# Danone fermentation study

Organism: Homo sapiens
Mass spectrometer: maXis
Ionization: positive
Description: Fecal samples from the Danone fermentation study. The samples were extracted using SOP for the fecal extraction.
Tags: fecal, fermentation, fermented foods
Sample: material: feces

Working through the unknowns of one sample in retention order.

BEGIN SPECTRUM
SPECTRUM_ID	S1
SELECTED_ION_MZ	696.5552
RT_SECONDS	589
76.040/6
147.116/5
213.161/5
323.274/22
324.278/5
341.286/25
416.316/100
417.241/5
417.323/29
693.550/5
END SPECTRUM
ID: Ion formula probably C44H74NO5+. This scan alone may not settle the call.
Structure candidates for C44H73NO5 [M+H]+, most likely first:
CCCCCC=CCC=CCCCCCCCC(=O)OC1CCC2(C)C(CCC3C2CCC2(C)C(C(C)CCC(=O)NCC(=O)O)CCC32)C1 (0.17)
not listed (0.83)
Fragment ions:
76.040 C2H6NO2+
147.116 C11H15+
416.316 C26H42NO3+
417.323 C26H43NO3+•

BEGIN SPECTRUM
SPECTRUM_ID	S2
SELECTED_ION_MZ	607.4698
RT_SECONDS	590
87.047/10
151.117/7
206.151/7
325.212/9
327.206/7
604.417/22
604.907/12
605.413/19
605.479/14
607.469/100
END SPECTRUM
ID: Ion formula probably C38H64NaO4+. This scan alone may not settle the call.

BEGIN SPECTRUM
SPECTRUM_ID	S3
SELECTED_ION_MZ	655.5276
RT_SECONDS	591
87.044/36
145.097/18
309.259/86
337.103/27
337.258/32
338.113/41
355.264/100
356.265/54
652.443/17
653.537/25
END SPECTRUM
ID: Composition C42H71O5+; not identified further. This scan alone may not settle the call.

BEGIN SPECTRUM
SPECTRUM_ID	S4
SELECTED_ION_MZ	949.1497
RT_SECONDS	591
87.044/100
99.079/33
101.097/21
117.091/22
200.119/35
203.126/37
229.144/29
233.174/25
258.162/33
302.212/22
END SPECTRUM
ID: Low-mass fragments fit 117.091 C6H13O2+, 101.097 C6H13O+, 87.044 C4H7O2+.

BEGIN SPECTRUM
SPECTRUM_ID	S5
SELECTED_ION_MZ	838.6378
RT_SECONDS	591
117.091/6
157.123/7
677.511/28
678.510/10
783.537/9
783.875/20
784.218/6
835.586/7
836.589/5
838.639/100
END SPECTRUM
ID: Composition C46H89NNaO10+; not identified further. This ion alone may not settle the call.

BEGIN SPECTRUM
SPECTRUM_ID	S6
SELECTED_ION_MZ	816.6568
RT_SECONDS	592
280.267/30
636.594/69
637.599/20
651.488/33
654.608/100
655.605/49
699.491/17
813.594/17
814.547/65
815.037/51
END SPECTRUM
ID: Ion formula probably C46H90NO10+. This scan alone may not settle the call.

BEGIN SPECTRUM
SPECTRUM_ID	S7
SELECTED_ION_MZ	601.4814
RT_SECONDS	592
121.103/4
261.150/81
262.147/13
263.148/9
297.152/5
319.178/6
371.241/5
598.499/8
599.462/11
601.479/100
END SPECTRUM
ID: Ion formula probably C38H65O5+. This scan alone may not settle the call.

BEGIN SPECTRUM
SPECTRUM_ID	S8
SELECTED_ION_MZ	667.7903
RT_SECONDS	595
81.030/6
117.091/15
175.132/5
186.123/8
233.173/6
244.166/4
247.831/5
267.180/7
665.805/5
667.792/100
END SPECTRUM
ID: Reads as inorganic or metal-containing ion. This scan alone may not settle the call.

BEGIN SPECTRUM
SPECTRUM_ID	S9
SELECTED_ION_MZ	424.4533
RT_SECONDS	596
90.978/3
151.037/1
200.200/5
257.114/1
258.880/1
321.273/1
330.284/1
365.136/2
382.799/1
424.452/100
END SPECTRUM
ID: Ion formula probably C28H58NO+. This scan alone may not settle the call.

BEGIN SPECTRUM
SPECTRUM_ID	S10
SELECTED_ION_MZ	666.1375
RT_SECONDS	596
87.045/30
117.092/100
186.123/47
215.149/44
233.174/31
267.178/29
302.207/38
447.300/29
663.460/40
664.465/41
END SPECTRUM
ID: Reads as inorganic or metal-containing ion. This scan alone may not settle the call.

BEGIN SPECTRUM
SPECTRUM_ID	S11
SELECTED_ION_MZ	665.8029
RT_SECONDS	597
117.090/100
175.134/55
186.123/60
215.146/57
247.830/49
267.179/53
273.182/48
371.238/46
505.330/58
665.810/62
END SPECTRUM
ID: Reads as inorganic or metal-containing ion. This scan alone may not settle the call.

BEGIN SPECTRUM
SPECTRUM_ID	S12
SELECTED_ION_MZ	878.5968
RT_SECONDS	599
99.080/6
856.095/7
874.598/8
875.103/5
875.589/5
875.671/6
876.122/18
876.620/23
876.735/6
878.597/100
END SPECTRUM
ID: Low-mass fragments fit 99.080 C6H11O+.

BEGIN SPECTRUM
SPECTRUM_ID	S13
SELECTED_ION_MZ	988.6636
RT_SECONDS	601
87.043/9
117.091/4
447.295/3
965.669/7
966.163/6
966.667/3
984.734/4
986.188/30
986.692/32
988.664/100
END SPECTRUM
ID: Low-mass fragments fit 117.091 C6H13O2+, 87.043 C4H7O2+.

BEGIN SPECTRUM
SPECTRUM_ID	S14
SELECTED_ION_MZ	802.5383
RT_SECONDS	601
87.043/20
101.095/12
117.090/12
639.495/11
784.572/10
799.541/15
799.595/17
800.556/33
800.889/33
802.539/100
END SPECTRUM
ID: Low-mass fragments fit 87.043 C4H7O2+.

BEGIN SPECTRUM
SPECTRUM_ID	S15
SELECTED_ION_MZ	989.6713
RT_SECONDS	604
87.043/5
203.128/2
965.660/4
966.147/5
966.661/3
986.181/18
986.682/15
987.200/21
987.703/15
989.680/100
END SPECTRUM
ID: Low-mass fragments fit 87.043 C4H7O2+.

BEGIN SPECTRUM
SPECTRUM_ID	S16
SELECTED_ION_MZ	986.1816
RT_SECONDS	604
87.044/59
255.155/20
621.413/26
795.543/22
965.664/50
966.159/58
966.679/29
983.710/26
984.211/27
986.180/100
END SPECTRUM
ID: Low-mass fragments fit 87.044 C4H7O2+.

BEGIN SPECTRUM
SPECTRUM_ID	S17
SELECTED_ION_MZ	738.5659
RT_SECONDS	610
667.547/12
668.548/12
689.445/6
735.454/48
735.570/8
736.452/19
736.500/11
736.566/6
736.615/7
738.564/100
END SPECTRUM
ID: Ion formula probably C44H77NNaO6+. This ion alone may not settle the call.

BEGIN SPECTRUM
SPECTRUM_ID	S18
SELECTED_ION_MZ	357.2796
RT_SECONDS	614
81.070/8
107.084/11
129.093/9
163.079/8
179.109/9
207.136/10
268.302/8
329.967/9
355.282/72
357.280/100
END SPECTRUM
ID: Composition C24H37O2+; not identified further. This scan alone may not settle the call.

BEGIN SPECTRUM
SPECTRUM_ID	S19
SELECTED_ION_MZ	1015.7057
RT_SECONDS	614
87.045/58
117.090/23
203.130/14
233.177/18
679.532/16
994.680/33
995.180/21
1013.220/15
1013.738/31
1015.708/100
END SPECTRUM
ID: Low-mass fragments fit 87.045 C4H7O2+.

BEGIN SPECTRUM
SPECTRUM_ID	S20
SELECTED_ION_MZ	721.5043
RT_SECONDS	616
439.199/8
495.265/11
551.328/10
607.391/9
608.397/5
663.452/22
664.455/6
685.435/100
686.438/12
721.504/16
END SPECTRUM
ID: Ion formula probably C44H70N2O4P+. This ion alone may not settle the call. Much of the strong signal is not assigned to this ion.

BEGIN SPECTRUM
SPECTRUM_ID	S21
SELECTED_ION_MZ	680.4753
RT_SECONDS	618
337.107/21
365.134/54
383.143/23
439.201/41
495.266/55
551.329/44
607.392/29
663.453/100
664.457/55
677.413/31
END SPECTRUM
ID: Unknown.

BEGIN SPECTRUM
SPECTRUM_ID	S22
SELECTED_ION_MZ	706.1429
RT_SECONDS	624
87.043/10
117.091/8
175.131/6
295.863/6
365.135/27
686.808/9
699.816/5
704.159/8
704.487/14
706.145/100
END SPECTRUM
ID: Low-mass fragments fit 117.091 C6H13O2+, 87.043 C4H7O2+.

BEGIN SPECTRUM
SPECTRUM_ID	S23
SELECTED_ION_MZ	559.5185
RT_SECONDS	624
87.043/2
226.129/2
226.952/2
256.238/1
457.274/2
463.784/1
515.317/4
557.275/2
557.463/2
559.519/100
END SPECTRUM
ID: Ion formula probably C34H68N2NaO2+. This ion alone may not settle the call.

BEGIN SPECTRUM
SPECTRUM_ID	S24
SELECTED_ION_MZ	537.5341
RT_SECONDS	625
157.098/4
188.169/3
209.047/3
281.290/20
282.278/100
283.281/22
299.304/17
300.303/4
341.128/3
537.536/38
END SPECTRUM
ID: Tentatively N-[2-(hexadecanoylamino)ethyl]hexadecanamide, CCCCCCCCCCCCCCCC(=O)NCCNC(=O)CCCCCCCCCCCCCCC or a related isomer (C34H68N2O2, [M+H]+). This scan alone may not settle the call.
Structure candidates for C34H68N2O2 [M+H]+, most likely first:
N-[2-(hexadecanoylamino)ethyl]hexadecanamide, CCCCCCCCCCCCCCCC(=O)NCCNC(=O)CCCCCCCCCCCCCCC (0.70)
not listed (0.30)
Fragment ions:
282.278 C18H36NO+
299.304 C18H39N2O+
537.536 C34H69N2O2+ precursor

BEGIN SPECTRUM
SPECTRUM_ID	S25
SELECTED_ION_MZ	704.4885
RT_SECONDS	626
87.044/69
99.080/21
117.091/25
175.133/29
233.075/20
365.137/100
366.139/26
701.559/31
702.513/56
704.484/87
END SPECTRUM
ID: Low-mass fragments fit 117.091 C6H13O2+, 99.080 C6H11O+, 87.044 C4H7O2+.

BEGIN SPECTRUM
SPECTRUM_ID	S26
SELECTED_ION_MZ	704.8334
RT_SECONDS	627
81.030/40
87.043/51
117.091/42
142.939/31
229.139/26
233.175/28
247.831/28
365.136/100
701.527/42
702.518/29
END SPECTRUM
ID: Low-mass fragments fit 117.091 C6H13O2+, 87.043 C4H7O2+.

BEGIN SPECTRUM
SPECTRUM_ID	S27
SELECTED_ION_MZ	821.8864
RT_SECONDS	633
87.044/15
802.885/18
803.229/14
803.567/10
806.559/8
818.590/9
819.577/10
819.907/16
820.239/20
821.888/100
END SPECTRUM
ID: Low-mass fragments fit 87.044 C4H7O2+.

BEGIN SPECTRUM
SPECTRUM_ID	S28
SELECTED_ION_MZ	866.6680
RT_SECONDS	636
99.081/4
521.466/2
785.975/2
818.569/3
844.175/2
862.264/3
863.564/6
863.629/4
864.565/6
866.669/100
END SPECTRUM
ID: Ion formula probably C48H93NNaO10+. This ion alone may not settle the call.

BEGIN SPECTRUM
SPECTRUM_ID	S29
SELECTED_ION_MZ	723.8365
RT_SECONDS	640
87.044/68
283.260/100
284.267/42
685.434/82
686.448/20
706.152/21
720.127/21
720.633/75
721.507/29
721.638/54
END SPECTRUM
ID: Low-mass fragments fit 87.044 C4H7O2+.

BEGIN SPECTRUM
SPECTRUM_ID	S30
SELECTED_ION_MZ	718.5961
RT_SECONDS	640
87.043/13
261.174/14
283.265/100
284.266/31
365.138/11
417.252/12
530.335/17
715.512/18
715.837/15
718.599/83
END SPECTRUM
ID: Low-mass fragments fit 87.043 C4H7O2+.
